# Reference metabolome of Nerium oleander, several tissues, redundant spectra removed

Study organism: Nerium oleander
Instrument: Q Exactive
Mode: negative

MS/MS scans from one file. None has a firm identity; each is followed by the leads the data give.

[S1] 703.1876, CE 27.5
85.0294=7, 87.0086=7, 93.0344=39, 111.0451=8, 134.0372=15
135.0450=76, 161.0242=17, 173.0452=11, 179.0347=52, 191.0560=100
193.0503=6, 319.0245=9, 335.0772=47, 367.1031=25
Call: Ion formula probably C33H35O17-. Class: Organooxygen compounds. Estimated probability 0.85.

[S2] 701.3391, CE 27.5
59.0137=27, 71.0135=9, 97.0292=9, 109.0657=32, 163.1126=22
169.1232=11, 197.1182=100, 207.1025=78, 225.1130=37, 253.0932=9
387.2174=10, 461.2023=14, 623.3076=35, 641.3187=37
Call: Formula candidates: C34H53O15- (score 0.40, explains 94%). Neutral losses: C2H4O2 to 641.3187. Low-mass fragments fit 169.1232 C10H17O2-, 163.1126 C11H15O-, 109.0657 C7H9O-, 71.0135 C3H3O2-, 59.0137 C2H3O2-.

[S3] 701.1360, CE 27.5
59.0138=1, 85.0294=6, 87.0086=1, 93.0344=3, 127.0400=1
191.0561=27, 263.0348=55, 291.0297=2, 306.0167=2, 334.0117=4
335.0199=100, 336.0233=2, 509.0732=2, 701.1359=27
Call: Ion formula probably C32H29O18-. Estimated probability 0.51.

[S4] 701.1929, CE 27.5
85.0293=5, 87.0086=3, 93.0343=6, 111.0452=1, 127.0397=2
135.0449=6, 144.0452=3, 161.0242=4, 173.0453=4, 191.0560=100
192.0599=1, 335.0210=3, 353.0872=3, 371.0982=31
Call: Ion formula probably C30H37O19-. Estimated probability 0.57.

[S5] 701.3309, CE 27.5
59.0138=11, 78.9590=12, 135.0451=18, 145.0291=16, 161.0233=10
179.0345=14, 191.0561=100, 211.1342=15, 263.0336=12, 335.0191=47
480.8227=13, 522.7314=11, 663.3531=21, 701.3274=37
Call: Low-mass fragments fit 59.0138 C2H3O2-.

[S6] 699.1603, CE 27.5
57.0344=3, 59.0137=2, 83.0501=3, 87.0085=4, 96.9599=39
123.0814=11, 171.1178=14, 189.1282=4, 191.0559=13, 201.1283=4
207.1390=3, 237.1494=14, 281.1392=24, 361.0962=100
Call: Low-mass fragments fit 171.1178 C13H15-, 123.0814 C8H11O-.

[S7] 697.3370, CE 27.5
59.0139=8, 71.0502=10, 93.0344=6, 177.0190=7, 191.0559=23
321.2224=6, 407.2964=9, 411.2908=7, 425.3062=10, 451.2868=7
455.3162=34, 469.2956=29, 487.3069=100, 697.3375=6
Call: Formula candidates: C42H49O9- (score 0.77, explains 90%). Low-mass fragments fit 93.0344 C6H5O-, 71.0502 C4H7O-, 59.0139 C2H3O2-.

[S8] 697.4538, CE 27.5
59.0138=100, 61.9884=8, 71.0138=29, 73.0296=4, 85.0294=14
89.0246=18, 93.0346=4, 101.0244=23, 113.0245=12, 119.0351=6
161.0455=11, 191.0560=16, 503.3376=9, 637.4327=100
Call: Formula candidates: C38H65O11- (score 0.26, explains 91%); C37H66N2O8P- (score 0.13, explains 98%). Neutral losses: C2H4O2 to 637.4327. Low-mass fragments fit 101.0244 C4H5O3-, 89.0246 C3H5O3-, 85.0294 C4H5O2-, 71.0138 C3H3O2-, 59.0138 C2H3O2-.

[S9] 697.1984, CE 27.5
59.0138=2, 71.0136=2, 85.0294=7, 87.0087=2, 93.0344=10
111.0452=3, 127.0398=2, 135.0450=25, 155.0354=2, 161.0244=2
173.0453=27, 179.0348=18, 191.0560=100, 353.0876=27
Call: Ion formula probably C31H37O18-. Estimated probability 0.81.

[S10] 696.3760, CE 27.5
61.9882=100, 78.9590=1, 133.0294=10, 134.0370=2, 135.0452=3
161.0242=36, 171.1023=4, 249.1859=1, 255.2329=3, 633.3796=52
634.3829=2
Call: Formula candidates: C39H54NO10- (score 0.18, explains 93%).

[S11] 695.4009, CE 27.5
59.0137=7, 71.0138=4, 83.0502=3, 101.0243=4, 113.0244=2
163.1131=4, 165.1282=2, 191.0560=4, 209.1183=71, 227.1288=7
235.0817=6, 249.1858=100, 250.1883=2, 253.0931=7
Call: Formula candidates: C37H59O12- (score 0.73, explains 90%); C38H55N4O8- (score 0.26, explains 95%). Low-mass fragments fit 59.0137 C2H3O2-.

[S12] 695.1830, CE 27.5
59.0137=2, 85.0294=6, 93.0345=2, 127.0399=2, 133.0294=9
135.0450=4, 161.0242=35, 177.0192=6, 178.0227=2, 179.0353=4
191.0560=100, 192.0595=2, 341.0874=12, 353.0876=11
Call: C31H35O18-; most likely C31H36O18 as [M-H]-. No structure assigned. Estimated probability 0.74.

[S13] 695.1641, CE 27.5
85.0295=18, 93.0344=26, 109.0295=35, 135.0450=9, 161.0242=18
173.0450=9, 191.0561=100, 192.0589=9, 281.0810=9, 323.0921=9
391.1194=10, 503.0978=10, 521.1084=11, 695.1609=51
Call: Low-mass fragments fit 109.0295 C6H5O2-, 93.0344 C6H5O-, 85.0295 C4H5O2-.

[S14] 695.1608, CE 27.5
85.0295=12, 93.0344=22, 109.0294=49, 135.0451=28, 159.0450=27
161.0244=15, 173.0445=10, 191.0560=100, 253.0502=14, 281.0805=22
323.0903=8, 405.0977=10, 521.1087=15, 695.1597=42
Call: Low-mass fragments fit 109.0294 C6H5O2-, 93.0344 C6H5O-, 85.0295 C4H5O2-.

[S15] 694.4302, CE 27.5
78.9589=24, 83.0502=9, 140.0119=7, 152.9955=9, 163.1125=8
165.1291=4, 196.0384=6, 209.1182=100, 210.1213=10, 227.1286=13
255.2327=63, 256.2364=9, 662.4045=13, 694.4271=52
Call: A weak lead: PE 29:1;O3, C34H66NO11P, [M-H]-. Estimated probability 0.70.

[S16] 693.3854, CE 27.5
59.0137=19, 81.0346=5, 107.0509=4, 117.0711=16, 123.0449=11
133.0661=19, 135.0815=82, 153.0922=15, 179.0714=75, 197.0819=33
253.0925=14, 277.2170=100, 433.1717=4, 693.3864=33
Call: Formula candidates: C37H57O12- (score 0.59, explains 88%). If right, neutral C37H58O12, [M-H]-. Low-mass fragments fit 153.0922 C9H13O2-, 135.0815 C9H11O-, 123.0449 C7H7O2-, 117.0711 C9H9-, 59.0137 C2H3O2-.

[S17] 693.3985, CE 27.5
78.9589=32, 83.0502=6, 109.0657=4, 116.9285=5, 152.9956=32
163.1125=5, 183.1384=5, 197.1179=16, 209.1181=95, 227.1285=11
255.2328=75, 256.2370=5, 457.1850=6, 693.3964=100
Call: Ion formula probably C34H62O12P-.

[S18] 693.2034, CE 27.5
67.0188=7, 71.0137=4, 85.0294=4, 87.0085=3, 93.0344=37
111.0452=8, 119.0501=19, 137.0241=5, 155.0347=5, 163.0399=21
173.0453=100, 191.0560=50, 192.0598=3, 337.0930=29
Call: Formula candidates: C32H37O17- (score 0.81, explains 95%). If right, neutral C32H38O17, [M-H]-. Low-mass fragments fit 111.0452 C6H7O2-, 93.0344 C6H5O-, 67.0188 C4H3O-.

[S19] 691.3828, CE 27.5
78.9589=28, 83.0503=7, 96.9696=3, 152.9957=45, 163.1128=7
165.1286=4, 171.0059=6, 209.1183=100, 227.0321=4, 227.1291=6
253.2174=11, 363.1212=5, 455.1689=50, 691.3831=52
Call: Ion formula probably C34H60O12P-.

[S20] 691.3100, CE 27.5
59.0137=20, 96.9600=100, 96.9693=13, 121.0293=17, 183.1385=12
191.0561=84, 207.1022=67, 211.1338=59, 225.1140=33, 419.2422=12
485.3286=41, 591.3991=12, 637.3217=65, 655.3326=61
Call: Neutral losses: HCl to 655.3326. Low-mass fragments fit 59.0137 C2H3O2-.

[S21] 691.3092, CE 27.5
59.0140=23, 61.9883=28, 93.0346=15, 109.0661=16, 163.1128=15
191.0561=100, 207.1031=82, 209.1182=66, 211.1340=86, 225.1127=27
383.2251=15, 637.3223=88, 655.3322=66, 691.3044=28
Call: Neutral losses: HCl to 655.3322. Low-mass fragments fit 163.1128 C11H15O-, 109.0661 C7H9O-, 93.0346 C6H5O-, 59.0140 C2H3O2-.

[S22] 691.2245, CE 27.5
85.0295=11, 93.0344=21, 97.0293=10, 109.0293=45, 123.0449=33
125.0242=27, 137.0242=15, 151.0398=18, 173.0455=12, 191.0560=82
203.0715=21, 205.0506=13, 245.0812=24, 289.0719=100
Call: Formula candidates: C33H39O16- (score 0.55, explains 100%). If right, neutral C33H40O16, [M-H]-. Low-mass fragments fit 173.0455 C7H9O5-, 125.0242 C6H5O3-, 123.0449 C7H7O2-, 109.0293 C6H5O2-, 93.0344 C6H5O-.

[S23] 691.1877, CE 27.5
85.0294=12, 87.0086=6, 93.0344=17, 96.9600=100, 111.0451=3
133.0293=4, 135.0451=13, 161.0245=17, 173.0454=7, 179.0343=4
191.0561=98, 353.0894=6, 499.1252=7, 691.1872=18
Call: Low-mass fragments fit 173.0454 C7H9O5-, 93.0344 C6H5O-, 87.0086 C3H3O3-, 85.0294 C4H5O2-.

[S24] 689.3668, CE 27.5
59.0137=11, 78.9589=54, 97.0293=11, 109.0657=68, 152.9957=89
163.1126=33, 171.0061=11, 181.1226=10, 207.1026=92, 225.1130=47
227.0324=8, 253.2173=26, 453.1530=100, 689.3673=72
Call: Ion formula probably C34H58O12P-.

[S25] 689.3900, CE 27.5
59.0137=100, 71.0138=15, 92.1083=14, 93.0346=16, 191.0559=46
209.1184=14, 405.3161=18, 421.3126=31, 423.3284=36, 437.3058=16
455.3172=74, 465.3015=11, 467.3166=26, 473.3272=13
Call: Ion formula probably C38H57O11-. Estimated probability 0.59.

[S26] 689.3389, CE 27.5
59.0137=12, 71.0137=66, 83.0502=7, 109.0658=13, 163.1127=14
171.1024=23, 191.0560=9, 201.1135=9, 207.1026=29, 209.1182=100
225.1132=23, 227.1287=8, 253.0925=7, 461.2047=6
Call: Ion formula probably C33H53O15-. Estimated probability 0.81.

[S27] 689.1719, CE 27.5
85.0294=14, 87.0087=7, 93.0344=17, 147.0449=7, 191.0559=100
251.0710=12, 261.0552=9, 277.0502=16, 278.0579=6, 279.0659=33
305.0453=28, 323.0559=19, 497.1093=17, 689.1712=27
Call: Formula candidates: C32H33O17- (score 0.81, explains 97%). If right, neutral C32H34O17, [M-H]-. Low-mass fragments fit 93.0344 C6H5O-, 87.0087 C3H3O3-, 85.0294 C4H5O2-.

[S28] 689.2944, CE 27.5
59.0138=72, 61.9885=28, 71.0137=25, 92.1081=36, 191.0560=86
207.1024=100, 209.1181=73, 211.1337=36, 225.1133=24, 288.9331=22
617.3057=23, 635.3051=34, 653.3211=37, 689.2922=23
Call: Low-mass fragments fit 71.0137 C3H3O2-, 59.0138 C2H3O2-.

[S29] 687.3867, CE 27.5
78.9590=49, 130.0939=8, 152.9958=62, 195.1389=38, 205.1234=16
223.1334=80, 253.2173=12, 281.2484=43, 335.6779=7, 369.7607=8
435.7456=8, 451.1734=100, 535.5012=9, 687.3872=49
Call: C35H60O11P-; most likely C35H61O11P as [M-H]-. No structure assigned. Class: Glycerophospholipids. Estimated probability 0.90.
